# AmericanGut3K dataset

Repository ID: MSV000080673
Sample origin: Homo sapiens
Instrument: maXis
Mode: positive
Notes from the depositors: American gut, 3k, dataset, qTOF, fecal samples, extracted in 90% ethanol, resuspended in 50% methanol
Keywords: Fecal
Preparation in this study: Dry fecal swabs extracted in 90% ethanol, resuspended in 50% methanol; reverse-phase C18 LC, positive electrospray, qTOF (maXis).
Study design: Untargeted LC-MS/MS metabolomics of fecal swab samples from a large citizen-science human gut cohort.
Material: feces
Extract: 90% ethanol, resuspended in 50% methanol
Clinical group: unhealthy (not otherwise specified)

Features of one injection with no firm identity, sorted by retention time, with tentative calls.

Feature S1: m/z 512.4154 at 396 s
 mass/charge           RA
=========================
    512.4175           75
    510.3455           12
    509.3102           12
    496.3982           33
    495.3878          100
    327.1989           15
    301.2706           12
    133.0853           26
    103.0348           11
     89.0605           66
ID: Tentative composition C26H58NO8+. Confidence 0.59.
Ranked candidates for C26H54O8 [M+NH4]+: Dodecylheptaglycol, CCCCCCCCCCCCOCCOCCOCCOCCOCCOCCOCCO (0.38); other (0.62)
Assigned peaks: 89.0605 = C4H9O2+; 133.0853 = C6H13O3+; 327.1989 = C14H31O8+; 495.3878 = C26H55O8+; 512.4175 = precursor

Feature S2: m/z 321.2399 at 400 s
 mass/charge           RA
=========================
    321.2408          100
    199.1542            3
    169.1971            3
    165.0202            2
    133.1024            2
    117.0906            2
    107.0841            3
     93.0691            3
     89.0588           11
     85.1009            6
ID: Tentative composition C18H34NaO3+. A better scan would help confirm this.

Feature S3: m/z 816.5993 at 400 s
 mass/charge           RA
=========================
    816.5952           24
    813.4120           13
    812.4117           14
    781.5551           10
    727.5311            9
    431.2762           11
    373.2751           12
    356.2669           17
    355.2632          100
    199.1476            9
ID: Tentative composition C48H82NO9+. Confidence 0.72.
Ranked candidates for C48H78O9 [M+NH4]+: CC(CCC(=O)OC1CCC2(C)C(C1)CC(O)C1C2CC(O)C2(C)C(C(C)CCC(=O)O)CCC12)C1CCC2C3C(O)CC4CC(O)CCC4(C)C3CC(O)C12C (0.45); CC(CCC(=O)OC(=O)CCC(C)C1CCC2C3C(O)CC4CC(O)CCC4(C)C3CC(O)C12C)C1CCC2C3C(O)CC4CC(O)CCC4(C)C3CC(O)C12C (0.09); CC(CCC(=O)O)C1CCC2C3C(O)CC4CCCC(C5CC(O)CC6CC(O)C7C8CCC(C(C)CCC(=O)O)C8(C)C(O)CC7C65C)C4(C)C3CC(O)C12C (0.06); other (0.40)
Assigned peaks: 199.1476 = C15H19+; 355.2632 = C24H35O2+; 373.2751 = C27H35N+•; 431.2762 = C26H39O5+; 727.5311 = C48H71O5+; 816.5952 = precursor

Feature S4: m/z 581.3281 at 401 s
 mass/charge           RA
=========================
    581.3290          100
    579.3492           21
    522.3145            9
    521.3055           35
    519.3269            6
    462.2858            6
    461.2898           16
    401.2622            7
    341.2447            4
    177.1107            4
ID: Tentative composition C29H50NaO10+. Confidence 0.57.
Assigned peaks: 341.2447 = C21H34NaO2+; 461.2898 = C27H41O6+; 519.3269 = C28H48NaO7+; 521.3055 = C27H46NaO8+; 522.3145 = C27H47NaO8+•; 581.3290 = precursor

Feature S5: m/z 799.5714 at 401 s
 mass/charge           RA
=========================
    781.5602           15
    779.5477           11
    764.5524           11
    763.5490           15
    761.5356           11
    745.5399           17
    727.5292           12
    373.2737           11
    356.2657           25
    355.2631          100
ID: [M+H]+ of C48H78O9; a weak lead is CC(CCC(=O)OC1CCC2(C)C(C1)CC(O)C1C2CC(O)C2(C)C(C(C)CCC(=O)O)CCC12)C1CCC2C3C(O)CC4CC(O)CCC4(C)C3CC(O)C12C or something close to it. Confidence 0.52.
Ranked candidates for C48H78O9 [M+H]+: CC(CCC(=O)OC1CCC2(C)C(C1)CC(O)C1C2CC(O)C2(C)C(C(C)CCC(=O)O)CCC12)C1CCC2C3C(O)CC4CC(O)CCC4(C)C3CC(O)C12C (0.43); CC(CCC(=O)OC(=O)CCC(C)C1CCC2C3C(O)CC4CC(O)CCC4(C)C3CC(O)C12C)C1CCC2C3C(O)CC4CC(O)CCC4(C)C3CC(O)C12C (0.07); other (0.50)
Assigned peaks: 355.2631 = C24H35O2+; 373.2737 = C24H37O3+; 727.5292 = C48H71O5+; 745.5399 = C48H73O6+; 763.5490 = C48H75O7+; 781.5602 = C48H77O8+

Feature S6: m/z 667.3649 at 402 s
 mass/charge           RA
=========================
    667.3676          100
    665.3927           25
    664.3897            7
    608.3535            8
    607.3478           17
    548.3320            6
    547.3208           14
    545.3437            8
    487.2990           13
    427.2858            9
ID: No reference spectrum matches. No formula scored well. Losses from the precursor: C6H12O6 to 487.2990.

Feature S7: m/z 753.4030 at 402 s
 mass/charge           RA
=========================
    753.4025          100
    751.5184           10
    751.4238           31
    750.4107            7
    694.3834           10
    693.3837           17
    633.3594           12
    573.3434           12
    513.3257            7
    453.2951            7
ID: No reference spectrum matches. No formula scored well.

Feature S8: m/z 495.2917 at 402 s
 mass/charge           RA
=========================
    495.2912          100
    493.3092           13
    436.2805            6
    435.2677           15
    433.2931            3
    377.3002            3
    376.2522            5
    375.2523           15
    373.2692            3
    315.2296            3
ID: Tentative composition C25H44NaO8+.

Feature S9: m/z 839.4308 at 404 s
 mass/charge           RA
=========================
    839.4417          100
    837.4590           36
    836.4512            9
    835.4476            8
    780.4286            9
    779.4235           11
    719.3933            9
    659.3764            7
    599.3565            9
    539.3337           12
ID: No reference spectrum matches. No formula scored well.

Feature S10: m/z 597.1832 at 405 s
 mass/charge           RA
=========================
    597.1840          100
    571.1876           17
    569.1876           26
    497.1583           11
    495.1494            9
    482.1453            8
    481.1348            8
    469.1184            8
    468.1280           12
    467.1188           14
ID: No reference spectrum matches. No formula scored well. Losses from the precursor: CO to 569.1876.

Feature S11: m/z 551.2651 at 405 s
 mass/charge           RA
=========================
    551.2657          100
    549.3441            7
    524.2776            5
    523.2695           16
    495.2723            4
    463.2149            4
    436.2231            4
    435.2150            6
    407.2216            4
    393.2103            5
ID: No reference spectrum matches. No formula scored well. Losses from the precursor: CO to 523.2695.

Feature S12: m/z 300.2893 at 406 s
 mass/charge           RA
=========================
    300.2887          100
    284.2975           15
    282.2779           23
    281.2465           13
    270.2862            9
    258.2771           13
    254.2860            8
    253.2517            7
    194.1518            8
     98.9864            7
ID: Composition C18H38NO2+; not identified further.

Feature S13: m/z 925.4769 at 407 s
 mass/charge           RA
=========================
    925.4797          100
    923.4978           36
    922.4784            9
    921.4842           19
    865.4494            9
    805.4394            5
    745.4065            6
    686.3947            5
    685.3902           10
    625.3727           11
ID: Tentative composition C45H74NaO18+. A better scan would help confirm this.

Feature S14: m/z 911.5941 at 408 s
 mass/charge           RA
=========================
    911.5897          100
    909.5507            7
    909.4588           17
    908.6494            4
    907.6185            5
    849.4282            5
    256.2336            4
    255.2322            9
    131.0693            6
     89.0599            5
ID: Tentative composition C62H80NaO4+. This ion alone may not settle the call.

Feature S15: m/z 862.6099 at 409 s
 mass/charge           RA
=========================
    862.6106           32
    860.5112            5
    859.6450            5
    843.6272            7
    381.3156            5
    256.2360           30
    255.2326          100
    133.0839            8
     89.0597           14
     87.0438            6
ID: Tentative composition C42H88NO16+. A better scan would help confirm this.

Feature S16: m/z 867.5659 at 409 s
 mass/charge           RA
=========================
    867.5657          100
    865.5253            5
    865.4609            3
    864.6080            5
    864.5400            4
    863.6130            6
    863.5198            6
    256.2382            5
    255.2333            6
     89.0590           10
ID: Tentative composition C42H84NaO16+. This ion alone may not settle the call.

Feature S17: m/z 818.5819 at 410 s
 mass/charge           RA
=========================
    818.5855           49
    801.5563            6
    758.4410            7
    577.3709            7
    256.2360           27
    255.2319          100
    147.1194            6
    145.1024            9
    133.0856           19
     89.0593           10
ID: [M+NH4]+ of C40H80O15; a weak lead is CCCCCCCCCCCCCC(=O)OCCOCCOCCOCCOCCOCCOCCOCCOCCOCCOCCOCCOCCO or something close to it. Confidence 0.65.
Ranked candidates for C40H80O15 [M+NH4]+: CCCCCCCCCCCCCC(=O)OCCOCCOCCOCCOCCOCCOCCOCCOCCOCCOCCOCCOCCO (0.65); other (0.35)
Assigned peaks: 89.0593 = C4H9O2+; 133.0856 = C6H13O3+; 255.2319 = C16H31O2+; 801.5563 = C40H81O15+; 818.5855 = precursor

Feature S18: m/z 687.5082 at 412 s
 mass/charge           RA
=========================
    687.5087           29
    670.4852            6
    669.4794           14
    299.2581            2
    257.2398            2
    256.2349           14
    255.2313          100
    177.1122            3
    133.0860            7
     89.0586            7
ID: Tentative composition C35H73O12+. The selected precursor is its M+2 isotope peak. Confidence 0.67.

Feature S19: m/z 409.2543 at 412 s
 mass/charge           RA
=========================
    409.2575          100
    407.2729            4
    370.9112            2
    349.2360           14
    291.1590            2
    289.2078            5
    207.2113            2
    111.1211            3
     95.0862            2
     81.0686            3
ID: Tentative composition C21H38NaO6+. A better scan would help confirm this.

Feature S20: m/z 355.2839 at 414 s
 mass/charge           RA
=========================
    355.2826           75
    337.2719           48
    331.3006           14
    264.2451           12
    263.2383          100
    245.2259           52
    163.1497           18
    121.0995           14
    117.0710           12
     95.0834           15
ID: Composition C21H39O4+; not identified further.

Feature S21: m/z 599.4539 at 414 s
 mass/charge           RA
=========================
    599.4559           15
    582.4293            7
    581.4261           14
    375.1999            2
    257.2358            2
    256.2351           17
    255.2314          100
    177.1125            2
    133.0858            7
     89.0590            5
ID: Tentative composition C31H65O10+. The selected precursor is its M+2 isotope peak. Confidence 0.61.

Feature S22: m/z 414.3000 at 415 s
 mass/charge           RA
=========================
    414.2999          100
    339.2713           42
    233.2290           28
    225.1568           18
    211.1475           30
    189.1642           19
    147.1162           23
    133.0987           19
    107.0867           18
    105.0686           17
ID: Composition C26H40NO3+; not identified further.

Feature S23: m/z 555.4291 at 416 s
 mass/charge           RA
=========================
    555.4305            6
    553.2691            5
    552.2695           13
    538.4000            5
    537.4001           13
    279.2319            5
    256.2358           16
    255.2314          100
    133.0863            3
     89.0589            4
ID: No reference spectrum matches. Ranked ion formulas (unconfirmed): C33H55N4O3+ 0.17.

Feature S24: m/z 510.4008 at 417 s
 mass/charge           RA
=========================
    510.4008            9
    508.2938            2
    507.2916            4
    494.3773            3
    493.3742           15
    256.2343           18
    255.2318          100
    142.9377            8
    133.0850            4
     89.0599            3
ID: [M+NH4]+ of C26H52O8; a weak lead is CCCCCCCCCCCCCC(=O)OCCOCCOCCOCCOCCOCCO or something close to it. Likely class: Fatty Acyls. Confidence 0.59.
Ranked candidates for C26H52O8 [M+NH4]+: CCCCCCCCCCCCCC(=O)OCCOCCOCCOCCOCCOCCO (0.59); other (0.41)
Assigned peaks: 255.2318 = C16H31O2+; 493.3742 = C26H53O8+; 510.4008 = precursor

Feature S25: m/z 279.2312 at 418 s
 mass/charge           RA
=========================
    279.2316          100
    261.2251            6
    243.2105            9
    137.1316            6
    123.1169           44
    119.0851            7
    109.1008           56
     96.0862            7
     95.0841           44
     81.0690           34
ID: Probably FA 18:3, C18H30O2, as [M+H]+. Confidence 0.80.
Assigned peaks: 81.0690 = C6H9+; 109.1008 = C8H13+; 119.0851 = C9H11+; 123.1169 = C9H15+; 137.1316 = C10H17+; 243.2105 = C18H27+; 279.2316 = precursor

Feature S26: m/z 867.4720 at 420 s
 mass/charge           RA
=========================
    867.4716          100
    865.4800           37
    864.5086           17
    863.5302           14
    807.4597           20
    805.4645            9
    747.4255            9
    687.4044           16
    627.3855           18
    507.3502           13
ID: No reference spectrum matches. No formula scored well.

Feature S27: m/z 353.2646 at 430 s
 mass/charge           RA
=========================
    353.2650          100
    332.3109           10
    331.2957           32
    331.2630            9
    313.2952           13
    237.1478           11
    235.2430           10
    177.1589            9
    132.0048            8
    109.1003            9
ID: Tentative composition C19H38NaO4+. This ion alone may not settle the call.

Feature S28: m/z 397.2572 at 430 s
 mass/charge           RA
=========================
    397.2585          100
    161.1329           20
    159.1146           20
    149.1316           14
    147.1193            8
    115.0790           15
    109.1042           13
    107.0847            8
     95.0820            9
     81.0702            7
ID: Tentative composition C22H37O6+.

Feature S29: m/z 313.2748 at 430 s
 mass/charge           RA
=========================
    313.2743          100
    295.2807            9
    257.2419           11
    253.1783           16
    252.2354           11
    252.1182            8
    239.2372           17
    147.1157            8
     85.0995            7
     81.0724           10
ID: Tentative composition C19H37O3+. A better scan would help confirm this.

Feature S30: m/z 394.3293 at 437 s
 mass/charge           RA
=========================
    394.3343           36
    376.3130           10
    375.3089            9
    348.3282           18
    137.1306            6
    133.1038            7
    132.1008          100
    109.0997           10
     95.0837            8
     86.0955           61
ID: Tentatively the lipid FA 18:2 amide of leucine (C24H43NO3, [M+H]+). A better scan would help confirm this. Confidence 0.54.
Assigned peaks: 86.0955 = C5H12N+; 132.1008 = C6H14NO2+; 394.3343 = precursor

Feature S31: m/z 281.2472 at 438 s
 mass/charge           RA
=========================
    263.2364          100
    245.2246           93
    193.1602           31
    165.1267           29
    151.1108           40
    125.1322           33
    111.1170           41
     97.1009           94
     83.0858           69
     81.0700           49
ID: Ion C18H33O2+, likely [M+H]+ of C18H32O2; structure open. Likely class: Fatty Acyls. Confidence 0.83.
Assigned peaks: 81.0700 = C6H9+; 83.0858 = C6H11+; 97.1009 = C7H13+; 111.1170 = C8H15+; 125.1322 = C9H17+; 151.1108 = C10H15O+; 165.1267 = C11H17O+; 245.2246 = C18H29+; 263.2364 = C18H31O+

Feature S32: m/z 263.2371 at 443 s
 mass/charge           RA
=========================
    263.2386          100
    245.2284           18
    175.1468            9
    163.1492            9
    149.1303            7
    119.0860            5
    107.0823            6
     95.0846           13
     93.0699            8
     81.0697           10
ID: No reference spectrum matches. No formula scored well. By mass alone: 119.0860 C9H11+, 95.0846 C7H11+, 93.0699 C7H9+, 81.0697 C6H9+.

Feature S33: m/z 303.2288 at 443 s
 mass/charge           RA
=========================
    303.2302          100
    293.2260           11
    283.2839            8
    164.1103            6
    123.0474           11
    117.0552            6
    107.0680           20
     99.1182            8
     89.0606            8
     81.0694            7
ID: Tentative composition C18H32NaO2+. A better scan would help confirm this.

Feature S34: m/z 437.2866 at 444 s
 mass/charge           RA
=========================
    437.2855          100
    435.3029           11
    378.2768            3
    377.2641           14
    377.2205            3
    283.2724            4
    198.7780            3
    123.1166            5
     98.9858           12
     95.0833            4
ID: Tentative composition C23H42NaO6+.
